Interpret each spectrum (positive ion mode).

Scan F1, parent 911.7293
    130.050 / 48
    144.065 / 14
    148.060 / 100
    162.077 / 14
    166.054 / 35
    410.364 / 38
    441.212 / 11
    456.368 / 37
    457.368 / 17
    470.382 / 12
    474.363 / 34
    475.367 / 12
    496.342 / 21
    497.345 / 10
C52H99N2O10+; most likely C26H49NO5 as [2M+H]+. No structure assigned. Likely class: Carboxylic acids and derivatives. This ion alone may not settle the call. Confidence 0.83. Retention time: 548 s.
Peak formulas, by exact mass: 496.342 C31H46NO4+; 470.382 C27H52NO5+; 457.368 C30H49O3+; 456.368 C26H50NO5+; 441.212 C22H33O9+; 410.364 C25H48NO3+; 162.077 C6H12NO4+; 148.060 C5H10NO4+; 144.065 C6H10NO3+; 130.050 C5H8NO3+

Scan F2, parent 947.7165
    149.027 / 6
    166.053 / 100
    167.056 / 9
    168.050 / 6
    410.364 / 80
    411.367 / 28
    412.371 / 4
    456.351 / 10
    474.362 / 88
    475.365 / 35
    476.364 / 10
C52H103N2O8S2+; most likely C26H51NO4S as [2M+H]+. No structure assigned. Likely class: Carboxylic acids and derivatives. This ion alone may not settle the call. Confidence 0.82. Retention time: 550 s.
Peak formulas, by exact mass: 474.362 C26H52NO4S+; 456.351 C26H50NO3S+; 410.364 C28H46N2+•; 168.050 C4H10NO6+; 166.053 C5H12NO3S+; 149.027 C5H9O3S+

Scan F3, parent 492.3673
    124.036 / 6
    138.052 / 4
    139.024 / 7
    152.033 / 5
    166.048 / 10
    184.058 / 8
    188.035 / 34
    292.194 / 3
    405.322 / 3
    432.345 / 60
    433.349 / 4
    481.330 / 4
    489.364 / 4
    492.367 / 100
C27H51NNaO5+; most likely C27H51NO5 as [M+Na]+. No structure assigned. Confidence 0.73. Retention time: 551 s.
Chance of each structure for C27H51NO5 [M+Na]+: 2-(henicosanoylamino)hexanedioic acid, CCCCCCCCCCCCCCCCCCCCC(=O)NC(CCCC(=O)O)C(=O)O (in silico) (11%); 22-(1-carboxybutylamino)-22-oxodocosanoic acid, CCCC(NC(=O)CCCCCCCCCCCCCCCCCCCCC(=O)O)C(=O)O (3%); Glu-C22:0, CCCCCCCCCCCCCCCCCCCCCC(=O)NC(CCC(=O)O)C(=O)O (in silico) (3%); something else (83%)
Peak formulas, by exact mass: 492.367 precursor; 432.345 C25H47NNaO3+; 184.058 C6H11NNaO4+; 152.033 C7H6NO3+; 138.052 C5H9NNaO2+; 124.036 C4H7NNaO2+

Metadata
MS platform: maXis
Run type: standard
Method: LC-MS/MS positive mode, maXis Q-ToF
Material: synthetic N-acyl amide mixture from C21:0 fatty acid
Data set: Synthetic mixtures of acyl amides
Repository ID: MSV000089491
